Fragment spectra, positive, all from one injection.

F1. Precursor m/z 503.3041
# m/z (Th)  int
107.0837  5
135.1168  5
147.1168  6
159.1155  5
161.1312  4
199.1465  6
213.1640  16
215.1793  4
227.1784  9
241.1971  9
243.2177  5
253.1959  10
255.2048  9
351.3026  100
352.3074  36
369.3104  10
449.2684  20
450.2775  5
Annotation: C26H47O7S+; most likely C26H46O7S as [M+H]+. No structure assigned. Some main peaks are unassigned, so the spectrum may be mixed. Eluted at 5.2 min.

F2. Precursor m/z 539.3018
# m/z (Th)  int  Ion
126.0220  5
147.1173  5  C11H15+
161.1328  5  C12H17+
175.1484  4  C13H19+
201.1633  9  C15H21+
215.1808  8  C13H27S+
381.3093  5  C25H42NaO+
441.3317  100  C27H46NaO3+
442.3345  34
443.3444  5  C27H48NaO3+
459.3434  32  C27H48NaO4+
460.3445  13
506.3293  11
Annotation: C27H48NaO7S+; most likely C27H48O7S as [M+Na]+. No structure assigned. Class: Steroids and steroid derivatives. Eluted at 5.5 min.

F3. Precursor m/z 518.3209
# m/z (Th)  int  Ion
104.1088  8
123.1191  4
134.9993  5
146.9816  100  C2H5NaO4P+
164.9876  5
171.1129  7
181.0316  7
184.0734  29
239.2437  5
257.2307  5
257.2503  6
313.2108  11  C14H34O5P+
313.2690  69
314.2781  25
335.2543  5
459.2442  40  C21H41NaO7P+
460.2518  13
515.3445  5
Annotation: Tentatively the lipid LPC 16:0 (C24H50NO7P, [M+Na]+). Eluted at 5.8 min.

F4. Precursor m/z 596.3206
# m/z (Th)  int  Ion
147.9756  7
148.0046  100  C4H6NO3S+
149.9921  5
152.0557  5  C4H10NO5+
239.1344  5
349.0445  6
371.1952  4
396.2371  4
524.2767  29
525.2542  4
542.2926  38
543.2656  8
543.2999  13  C28H47O8S+
544.2995  7
560.3065  9
578.3073  5  C29H49NNaO7S+
579.3057  4
580.3019  5
Annotation: Ion formula probably C29H51NNaO8S+. Eluted at 4.2 min.

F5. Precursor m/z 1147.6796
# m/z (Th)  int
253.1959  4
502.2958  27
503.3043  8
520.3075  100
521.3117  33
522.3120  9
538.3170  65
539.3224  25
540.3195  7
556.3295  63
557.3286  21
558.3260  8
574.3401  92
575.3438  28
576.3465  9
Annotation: Ion formula C58H103N2O16S2+; adduct and structure open. Some main peaks are unassigned, so the spectrum may be mixed. Eluted at 4.5 min.

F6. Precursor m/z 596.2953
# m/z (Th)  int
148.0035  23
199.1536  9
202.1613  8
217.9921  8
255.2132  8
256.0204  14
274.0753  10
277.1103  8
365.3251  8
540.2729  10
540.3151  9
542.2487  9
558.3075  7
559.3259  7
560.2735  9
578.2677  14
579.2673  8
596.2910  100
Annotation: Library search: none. No confident formula. Neutral losses: NH3 to 579.2673, 2 H2O to 560.2735. Eluted at 5.2 min.

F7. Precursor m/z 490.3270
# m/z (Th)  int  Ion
120.9655  5
145.9978  5  C2H6NNaO3P+
367.3168  19  C21H44NaO3+
368.3249  5
429.2719  11  C21H43NaO5P+
447.2833  100  C21H45NaO6P+
448.2851  27
463.2490  4
481.2559  4
490.3285  4  precursor
Annotation: Likely the lipid LPE O-18:0 (C23H50NO6P, [M+Na]+). Eluted at 6.5 min.

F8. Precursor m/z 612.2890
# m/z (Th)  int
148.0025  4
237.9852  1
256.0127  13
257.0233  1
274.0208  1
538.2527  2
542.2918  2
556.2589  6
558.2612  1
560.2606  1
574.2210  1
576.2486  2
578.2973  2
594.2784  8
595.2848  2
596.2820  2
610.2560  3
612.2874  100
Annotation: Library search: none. Formula candidates: C30H47NO10P+ 0.29; C32H42N3O9+ 0.21; C35H43NNaO7+ 0.19. Neutral losses: H2O to 594.2784, H2S to 578.2973. Eluted at 4.6 min.

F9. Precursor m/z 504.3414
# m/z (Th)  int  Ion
104.1048  30
146.9810  8  C2H5NaO4P+
184.0738  9
203.0798  5  C7H17NaO3P+
401.2390  5  C19H39NaO5P+
445.1851  5
445.2697  100  C21H43NaO6P+
446.2697  17
447.2701  5
461.2566  4
504.3459  9
Annotation: Tentatively the lipid LPC O-16:0 (C24H52NO6P, [M+Na]+). A better scan would help confirm this. Eluted at 6.1 min.

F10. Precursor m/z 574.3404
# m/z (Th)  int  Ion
126.0219  100  C2H8NO3S+
145.0966  17
159.1204  21  C9H19S+
165.0916  17  C10H13O2+
213.1645  42
253.1964  44  C16H29S+
266.1040  33  C10H20NO5S+
267.1680  25
269.1914  29  C16H29OS+
281.2263  15
377.2846  25
378.2835  16
393.2737  25  C27H37O2+
395.2944  25
502.3039  20
518.2946  24
520.3090  35  C29H46NO5S+
536.3030  19
Annotation: [M+H]+ of C29H51NO8S; probably CC(CCC(O)C(C)C(=O)NCCS(=O)(=O)O)C1CCC2C3C(O)CC4CC(O)CCC4(C)C3CC(O)C12C or a near isomer. Eluted at 4.4 min.
Structure candidates for C29H51NO8S [M+H]+, most likely first: CC(CCC(O)C(C)C(=O)NCCS(=O)(=O)O)C1CCC2C3C(O)CC4CC(O)CCC4(C)C3CC(O)C12C (10%); none of these (90%)

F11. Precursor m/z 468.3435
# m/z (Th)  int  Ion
98.9835  15  H4O4P+
104.1090  4
124.0150  6  C2H7NO3P+
142.0335  5
155.0090  11  C3H8O5P+
173.0177  6
188.0680  5
294.3143  100  C20H40N+
295.2297  4
295.3170  29
296.3126  5
312.2486  4
312.3249  25  C20H42NO+
313.3166  7
392.2940  6  C20H43NO4P+
425.3138  5
448.3265  4
466.3393  5
Annotation: Likely the lipid LPE O-18:0 (C23H50NO6P, [M+H]+). Eluted at 6.7 min.

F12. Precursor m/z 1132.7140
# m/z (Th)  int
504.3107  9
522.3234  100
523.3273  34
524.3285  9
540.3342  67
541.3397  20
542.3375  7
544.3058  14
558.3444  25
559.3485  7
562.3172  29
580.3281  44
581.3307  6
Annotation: Ion formula C58H106N3O14S2+; adduct and structure open. This ion alone may not settle the call. Some main peaks are unassigned, so the spectrum may be mixed. Eluted at 4.9 min.

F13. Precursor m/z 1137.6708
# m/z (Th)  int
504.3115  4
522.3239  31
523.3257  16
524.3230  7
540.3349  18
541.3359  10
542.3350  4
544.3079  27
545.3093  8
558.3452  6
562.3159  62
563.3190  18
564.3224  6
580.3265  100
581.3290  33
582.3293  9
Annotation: Ion formula probably C58H102N2NaO14S2+. Some main peaks are unassigned, so the spectrum may be mixed. Eluted at 4.9 min.

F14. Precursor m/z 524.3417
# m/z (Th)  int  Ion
126.0171  27  C5H4NO3+
133.1016  28  C10H13+
135.1191  23
147.1140  39
149.1299  35
159.1187  32  C9H19S+
161.1327  46  C12H17+
173.1332  22  C13H17+
175.1493  51  C10H23S+
189.1639  41  C14H21+
201.1652  100  C12H25S+
203.1800  25
215.1790  96  C16H23+
216.1840  25
250.0987  28
381.3153  53
382.3122  26  C23H44NOS+
506.3273  46  C29H48NO4S+
Annotation: Tentatively 3alpha,7alpha-dihydroxy-5beta-cholestan-26-oyl taurine, CC(CCCC(C)C1CCC2C3C(O)CC4CC(O)CCC4(C)C3CCC12C)C(=O)NCCS(=O)(=O)O or a related isomer (C29H51NO6S, [M+H-H2O]+). Eluted at 5.3 min.
Structure candidates for C29H51NO6S [M+H-H2O]+, most likely first: 3alpha,7alpha-dihydroxy-5beta-cholestan-26-oyl taurine, CC(CCCC(C)C1CCC2C3C(O)CC4CC(O)CCC4(C)C3CCC12C)C(=O)NCCS(=O)(=O)O (41%); none of these (59%)

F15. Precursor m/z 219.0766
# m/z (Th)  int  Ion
120.0459  6
155.0540  5
173.0249  5
173.0705  100  C10H9N2O+
174.0721  14
201.0644  31  C11H9N2O2+
202.0681  8
217.1395  4
Annotation: C11H11N2O3+; most likely C11H10N2O3 as [M+H]+. No structure assigned. A better scan would help confirm this. Eluted at 2.6 min.
Structure candidates for C11H10N2O3 [M+H]+, most likely first: O=C(O)CCc1nc2ccccc2c(=O)[nH]1 (34%); none of these (66%)

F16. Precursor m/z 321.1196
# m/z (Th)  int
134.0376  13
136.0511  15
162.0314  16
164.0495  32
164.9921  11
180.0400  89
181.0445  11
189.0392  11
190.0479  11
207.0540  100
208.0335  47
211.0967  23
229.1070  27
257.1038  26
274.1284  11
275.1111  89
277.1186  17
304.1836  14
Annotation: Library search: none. Formula candidates: C14H17N4O5+ 0.27. Neutral losses: CH2O2 + H2O to 257.1038. Eluted at 3.4 min.

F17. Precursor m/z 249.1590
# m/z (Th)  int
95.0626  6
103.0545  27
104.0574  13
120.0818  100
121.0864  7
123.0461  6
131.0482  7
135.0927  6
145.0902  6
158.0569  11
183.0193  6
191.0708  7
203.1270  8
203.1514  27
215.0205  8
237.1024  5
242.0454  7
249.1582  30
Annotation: C14H21N2O2+; most likely C14H20N2O2 as [M+H]+. No structure assigned. Eluted at 3.2 min.

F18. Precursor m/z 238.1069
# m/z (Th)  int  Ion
103.0534  13  C8H7+
120.0791  100  C8H10N+
121.0831  17
125.1027  8
181.0729  5
190.1511  5
192.0965  5
Annotation: C12H16NO4+; most likely C12H15NO4 as [M+H]+. No structure assigned. A better scan would help confirm this. Eluted at 3.1 min.
Structure candidates for C12H15NO4 [M+H]+, most likely first: N-lactoyl-phenylalanine, CC(O)C(=O)NC(Cc1ccccc1)C(=O)O (12%); none of these (88%)

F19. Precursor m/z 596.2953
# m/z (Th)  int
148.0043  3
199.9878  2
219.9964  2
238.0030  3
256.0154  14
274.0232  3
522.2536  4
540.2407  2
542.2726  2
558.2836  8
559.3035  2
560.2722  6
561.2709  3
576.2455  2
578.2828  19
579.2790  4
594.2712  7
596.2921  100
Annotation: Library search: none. No confident formula. Neutral losses: H2O to 578.2828, 2 H2O to 560.2722. Eluted at 5.1 min.

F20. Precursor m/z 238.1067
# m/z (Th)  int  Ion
103.0531  16  C8H7+
108.0688  10
117.0514  17
118.0360  7
118.0676  6
120.0853  9
130.0555  17
132.0472  6
132.0802  100  C9H10N+
133.0821  24
146.0600  26  C9H8NO+
146.0917  6
160.0791  13
165.0534  6  C9H9O3+
175.0810  7
192.1086  14
192.1489  7
238.1106  9
Annotation: C12H16NO4+; most likely C12H15NO4 as [M+H]+. No structure assigned. Eluted at 0.7 min.

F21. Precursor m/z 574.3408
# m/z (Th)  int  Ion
126.0235  75
147.9994  36
157.1002  25  C12H13+
161.1339  21  C9H21S+
236.0613  29
241.1926  24  C18H25+
251.1767  36  C19H23+
253.1934  100  C19H25+
255.2120  52  C16H31S+
264.0942  25
281.2256  24
321.2482  25
377.2947  24
393.2678  25
502.2999  30  C29H44NO4S+
518.2943  30
520.3037  69
521.3109  27  C26H49O8S+
Annotation: [M+H]+ of C29H51NO8S; probably CC(CCC(O)C(C)C(=O)NCCS(=O)(=O)O)C1CCC2C3C(O)CC4CC(O)CCC4(C)C3CC(O)C12C or a near isomer. Eluted at 4.5 min.
Structure candidates for C29H51NO8S [M+H]+, most likely first: CC(CCC(O)C(C)C(=O)NCCS(=O)(=O)O)C1CCC2C3C(O)CC4CC(O)CCC4(C)C3CC(O)C12C (20%); none of these (80%)

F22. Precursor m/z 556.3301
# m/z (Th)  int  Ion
126.0208  100  C2H8NO3S+
145.1017  39  C11H13+
161.1346  33  C9H21S+
201.1621  35  C15H21+
213.1655  38  C13H25S+
215.1772  29  C16H23+
236.0562  27
248.0963  22
250.1067  22  C13H16NO4+
253.1943  70  C19H25+
254.1969  24
255.2105  39
283.2393  29  C21H31+
395.2941  39
502.3049  31
504.3113  72
520.3000  49
522.3202  24
Annotation: Ion formula probably C29H50NO7S+. Class: Steroids and steroid derivatives. Eluted at 4.6 min.

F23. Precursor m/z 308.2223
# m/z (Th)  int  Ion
123.0538  8
132.0849  5
136.0764  14  C8H10NO+
161.1033  5
177.0659  5
179.1314  12
192.1408  5
197.1491  6
218.1526  5  C14H20NO+
221.1086  7
243.1213  5
262.2065  9
263.0789  5
289.2293  8
290.2124  77  C18H28NO2+
291.2126  15
292.2172  6
308.2199  100  precursor
Annotation: Ion formula probably C18H30NO3+. Eluted at 4.0 min.

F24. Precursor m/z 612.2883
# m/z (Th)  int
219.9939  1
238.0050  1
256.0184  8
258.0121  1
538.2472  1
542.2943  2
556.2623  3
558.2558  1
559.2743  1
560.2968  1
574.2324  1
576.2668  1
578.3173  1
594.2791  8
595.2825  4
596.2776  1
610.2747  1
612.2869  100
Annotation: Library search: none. Formula candidates: C28H48NNaO10P+ 0.25. Neutral losses: H2O to 594.2791, 2 H2O to 576.2668, 3 H2O to 558.2558. Eluted at 4.5 min.

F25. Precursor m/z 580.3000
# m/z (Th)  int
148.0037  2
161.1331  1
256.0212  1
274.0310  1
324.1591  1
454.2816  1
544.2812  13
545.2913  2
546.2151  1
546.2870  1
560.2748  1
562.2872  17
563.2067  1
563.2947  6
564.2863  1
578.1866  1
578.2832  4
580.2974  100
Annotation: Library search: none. No confident formula. Neutral losses: H2O to 562.2872, 2 H2O to 544.2812. Eluted at 5.4 min.

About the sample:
Source given for the study: animalia
MS platform: maXis
Preparation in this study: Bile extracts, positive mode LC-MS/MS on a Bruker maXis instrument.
Method: positive mode LC-MS/MS, maXis
Material: bile
Title: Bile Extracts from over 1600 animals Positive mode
